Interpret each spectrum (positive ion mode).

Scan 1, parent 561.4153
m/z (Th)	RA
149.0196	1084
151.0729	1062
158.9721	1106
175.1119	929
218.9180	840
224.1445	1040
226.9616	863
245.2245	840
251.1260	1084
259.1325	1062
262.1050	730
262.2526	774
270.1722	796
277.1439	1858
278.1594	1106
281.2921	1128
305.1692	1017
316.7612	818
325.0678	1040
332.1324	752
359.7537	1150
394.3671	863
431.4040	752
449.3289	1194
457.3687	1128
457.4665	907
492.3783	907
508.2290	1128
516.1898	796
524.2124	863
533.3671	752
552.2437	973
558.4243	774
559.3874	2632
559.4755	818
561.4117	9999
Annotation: Tentative composition C34H57O6+. Retention time: 8.4 min.

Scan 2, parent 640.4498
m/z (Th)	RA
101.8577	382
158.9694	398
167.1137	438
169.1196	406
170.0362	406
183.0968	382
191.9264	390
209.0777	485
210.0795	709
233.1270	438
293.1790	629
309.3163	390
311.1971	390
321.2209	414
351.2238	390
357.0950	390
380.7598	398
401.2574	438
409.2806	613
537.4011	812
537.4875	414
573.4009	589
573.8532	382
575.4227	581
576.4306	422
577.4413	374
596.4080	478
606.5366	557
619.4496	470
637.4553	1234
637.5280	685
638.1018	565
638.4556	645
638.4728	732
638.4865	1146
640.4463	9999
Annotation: Tentative composition C37H64NNaO4P+. This scan alone may not settle the call. Retention time: 8.3 min.

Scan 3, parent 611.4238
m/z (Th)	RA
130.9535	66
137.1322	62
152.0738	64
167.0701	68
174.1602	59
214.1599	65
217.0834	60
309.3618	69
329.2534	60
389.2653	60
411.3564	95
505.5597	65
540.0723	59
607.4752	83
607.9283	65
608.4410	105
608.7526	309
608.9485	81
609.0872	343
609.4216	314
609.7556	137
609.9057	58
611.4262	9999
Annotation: Fragments with one fitting formula: 174.1602 C8H20N3O+, 137.1322 C10H17+. Retention time: 8.1 min.

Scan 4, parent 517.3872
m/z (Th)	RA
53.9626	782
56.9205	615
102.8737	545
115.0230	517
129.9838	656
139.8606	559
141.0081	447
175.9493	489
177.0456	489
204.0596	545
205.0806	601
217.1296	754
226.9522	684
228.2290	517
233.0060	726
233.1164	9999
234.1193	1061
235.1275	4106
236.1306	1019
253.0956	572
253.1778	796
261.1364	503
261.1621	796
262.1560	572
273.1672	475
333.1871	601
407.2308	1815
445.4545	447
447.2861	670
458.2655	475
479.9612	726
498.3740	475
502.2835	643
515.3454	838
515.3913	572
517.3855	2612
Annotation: Likely formula C30H54O5 ([M+Na]+, ion C30H54NaO5+). This scan alone may not settle the call. Retention time: 8.3 min.
Peaks: 233.1164 C14H17O3+; 253.1778 C13H26NaO3+; 273.1672 C12H26NaO5+; 517.3855 C30H54NaO5+ (precursor)

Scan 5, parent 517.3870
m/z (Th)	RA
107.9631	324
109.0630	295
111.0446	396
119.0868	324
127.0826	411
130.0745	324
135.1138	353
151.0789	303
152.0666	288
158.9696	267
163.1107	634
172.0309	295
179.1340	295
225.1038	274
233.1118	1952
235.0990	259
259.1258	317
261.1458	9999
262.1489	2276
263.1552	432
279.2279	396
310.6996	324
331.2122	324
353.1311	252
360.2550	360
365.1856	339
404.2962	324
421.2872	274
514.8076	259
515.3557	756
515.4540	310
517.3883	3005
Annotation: Likely formula C30H54O5 ([M+Na]+, ion C30H54NaO5+). This scan alone may not settle the call. Retention time: 7.9 min.
Peaks: 163.1107 C11H15O+; 261.1458 C14H22NaO3+; 517.3883 C30H54NaO5+ (precursor)

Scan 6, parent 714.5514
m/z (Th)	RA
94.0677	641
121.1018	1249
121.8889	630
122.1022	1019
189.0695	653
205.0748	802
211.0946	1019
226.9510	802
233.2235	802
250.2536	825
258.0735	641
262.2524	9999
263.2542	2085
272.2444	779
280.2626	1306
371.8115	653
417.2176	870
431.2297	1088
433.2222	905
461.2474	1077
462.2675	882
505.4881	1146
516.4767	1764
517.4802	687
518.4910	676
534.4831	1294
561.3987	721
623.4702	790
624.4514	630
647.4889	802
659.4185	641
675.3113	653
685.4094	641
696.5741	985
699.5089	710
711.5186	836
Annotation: Probably HexCer 34:2;O3, C40H75NO9, as [M+H]+. Retention time: 8.1 min.
Peaks: 121.1018 C9H13+; 189.0695 C15H9+; 250.2536 C17H32N+; 262.2524 C18H32N+; 280.2626 C18H34NO+; 431.2297 C21H35O9+; 462.2675 C22H40NO9+; 516.4767 C34H62NO2+; 518.4910 C34H64NO2+; 561.3987 C30H57O9+; 647.4889 C39H67O7+ loss of CH9NO2

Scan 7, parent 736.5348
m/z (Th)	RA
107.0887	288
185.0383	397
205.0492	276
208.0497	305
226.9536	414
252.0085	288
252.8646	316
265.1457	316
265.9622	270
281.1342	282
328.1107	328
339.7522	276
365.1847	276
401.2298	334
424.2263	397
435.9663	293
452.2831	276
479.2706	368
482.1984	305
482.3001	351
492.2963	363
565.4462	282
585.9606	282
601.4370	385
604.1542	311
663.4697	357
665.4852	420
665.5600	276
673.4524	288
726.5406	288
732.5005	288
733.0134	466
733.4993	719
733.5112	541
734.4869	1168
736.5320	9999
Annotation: Tentative composition C40H75NNaO9+. Another ion of the same compound would help confirm this. Retention time: 8.1 min.

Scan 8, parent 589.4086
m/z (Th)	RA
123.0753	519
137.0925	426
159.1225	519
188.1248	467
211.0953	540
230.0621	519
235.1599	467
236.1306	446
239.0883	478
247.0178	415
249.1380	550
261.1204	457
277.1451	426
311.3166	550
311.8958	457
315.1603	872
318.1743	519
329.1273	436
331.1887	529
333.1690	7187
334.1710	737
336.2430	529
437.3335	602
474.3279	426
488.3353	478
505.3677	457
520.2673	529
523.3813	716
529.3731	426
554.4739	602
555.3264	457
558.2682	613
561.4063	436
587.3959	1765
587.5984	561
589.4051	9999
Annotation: Tentative composition C35H57O7+. Retention time: 7.8 min.
Peaks: 211.0953 C11H15O4+; 277.1451 C16H21O4+; 315.1603 C19H23O4+; 331.1887 C20H27O4+; 333.1690 C19H25O5+; 505.3677 C34H49O3+ loss of CH8O4; 523.3813 C34H51O4+ loss of CH6O3; 589.4051 C35H57O7+ (precursor)

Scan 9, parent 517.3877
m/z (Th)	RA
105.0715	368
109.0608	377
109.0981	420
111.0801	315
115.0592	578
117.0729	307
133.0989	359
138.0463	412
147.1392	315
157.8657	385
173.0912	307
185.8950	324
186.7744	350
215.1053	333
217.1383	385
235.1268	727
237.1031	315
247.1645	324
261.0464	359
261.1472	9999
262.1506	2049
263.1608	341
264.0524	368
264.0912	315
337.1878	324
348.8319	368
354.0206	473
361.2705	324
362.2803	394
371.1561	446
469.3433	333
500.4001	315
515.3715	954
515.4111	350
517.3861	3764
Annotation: Likely formula C30H54O5 ([M+Na]+, ion C30H54NaO5+). This scan alone may not settle the call. Retention time: 8.0 min.

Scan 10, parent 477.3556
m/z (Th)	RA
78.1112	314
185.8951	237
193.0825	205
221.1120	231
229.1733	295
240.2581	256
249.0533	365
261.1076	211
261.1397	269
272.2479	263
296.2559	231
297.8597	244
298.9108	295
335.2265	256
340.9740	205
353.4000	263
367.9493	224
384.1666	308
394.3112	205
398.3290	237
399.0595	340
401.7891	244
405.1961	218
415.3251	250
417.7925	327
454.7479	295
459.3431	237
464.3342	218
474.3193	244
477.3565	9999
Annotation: Tentative composition C29H49O5+. This scan alone may not settle the call. Retention time: 7.9 min.

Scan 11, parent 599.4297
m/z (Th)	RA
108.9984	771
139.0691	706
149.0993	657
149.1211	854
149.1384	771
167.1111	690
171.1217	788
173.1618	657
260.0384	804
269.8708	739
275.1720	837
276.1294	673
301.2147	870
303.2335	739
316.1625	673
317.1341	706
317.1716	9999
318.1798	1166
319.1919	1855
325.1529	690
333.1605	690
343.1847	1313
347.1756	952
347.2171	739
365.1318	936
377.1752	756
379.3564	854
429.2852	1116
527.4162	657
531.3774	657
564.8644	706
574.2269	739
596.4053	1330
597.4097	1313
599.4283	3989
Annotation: Tentative composition C35H60NaO6+. This scan alone may not settle the call. Retention time: 8.2 min.
Peaks: 303.2335 C20H31O2+; 317.1716 C17H26NaO4+; 318.1798 C17H27NaO4+•; 319.1919 C19H27O4+; 347.2171 C19H32NaO4+; 599.4283 C35H60NaO6+ (precursor)

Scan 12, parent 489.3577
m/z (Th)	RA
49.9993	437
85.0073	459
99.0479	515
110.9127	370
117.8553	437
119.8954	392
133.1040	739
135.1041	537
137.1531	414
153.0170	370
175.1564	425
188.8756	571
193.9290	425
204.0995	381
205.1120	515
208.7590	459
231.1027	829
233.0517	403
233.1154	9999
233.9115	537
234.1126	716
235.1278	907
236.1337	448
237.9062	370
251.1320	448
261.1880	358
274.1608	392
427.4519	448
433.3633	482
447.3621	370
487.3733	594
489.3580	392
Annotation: Tentative composition C30H49O5+. Retention time: 7.9 min.

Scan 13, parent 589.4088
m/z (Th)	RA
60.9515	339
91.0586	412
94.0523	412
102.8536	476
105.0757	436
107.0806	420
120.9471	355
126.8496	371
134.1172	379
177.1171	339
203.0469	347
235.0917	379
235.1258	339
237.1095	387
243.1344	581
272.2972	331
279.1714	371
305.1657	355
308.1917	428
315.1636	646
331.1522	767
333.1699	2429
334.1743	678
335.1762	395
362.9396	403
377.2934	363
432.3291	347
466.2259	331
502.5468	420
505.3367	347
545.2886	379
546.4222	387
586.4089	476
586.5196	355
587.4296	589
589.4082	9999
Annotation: Tentative composition C35H57O7+. This scan alone may not settle the call. Retention time: 7.9 min.

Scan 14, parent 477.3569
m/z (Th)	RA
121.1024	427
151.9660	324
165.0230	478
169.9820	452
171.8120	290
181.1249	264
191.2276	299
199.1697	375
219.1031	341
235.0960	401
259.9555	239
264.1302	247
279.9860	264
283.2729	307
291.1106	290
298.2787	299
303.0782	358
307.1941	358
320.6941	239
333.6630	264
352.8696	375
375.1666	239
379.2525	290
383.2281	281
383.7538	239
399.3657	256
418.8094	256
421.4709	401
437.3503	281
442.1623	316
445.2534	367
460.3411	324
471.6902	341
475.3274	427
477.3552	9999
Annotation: Tentative composition C29H49O5+. This scan alone may not settle the call. Retention time: 7.9 min.

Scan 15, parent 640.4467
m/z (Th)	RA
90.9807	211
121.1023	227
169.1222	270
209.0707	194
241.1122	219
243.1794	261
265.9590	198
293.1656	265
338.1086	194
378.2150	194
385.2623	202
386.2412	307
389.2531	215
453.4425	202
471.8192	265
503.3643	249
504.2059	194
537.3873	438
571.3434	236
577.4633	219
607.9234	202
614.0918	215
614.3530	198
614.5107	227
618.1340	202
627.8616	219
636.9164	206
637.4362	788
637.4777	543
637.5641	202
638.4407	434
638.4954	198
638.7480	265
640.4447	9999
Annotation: Tentative composition C37H64NNaO4P+. This scan alone may not settle the call. Retention time: 8.3 min.

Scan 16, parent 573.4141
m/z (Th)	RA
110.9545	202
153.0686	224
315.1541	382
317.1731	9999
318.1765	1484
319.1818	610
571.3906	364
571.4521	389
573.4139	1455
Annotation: Likely formula C33H58O6 ([M+Na]+, ion C33H58NaO6+). Retention time: 8.2 min.
Peaks: 317.1731 C17H26NaO4+; 573.4139 C33H58NaO6+ (precursor)

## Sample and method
Organism listed for the study: Homo sapiens
MS platform: maXis
Study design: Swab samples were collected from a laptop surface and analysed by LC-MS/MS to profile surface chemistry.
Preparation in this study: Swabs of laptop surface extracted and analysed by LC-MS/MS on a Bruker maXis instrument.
Material: laptop surface swab
Setting: laptop surface
Title: laptop v3
MassIVE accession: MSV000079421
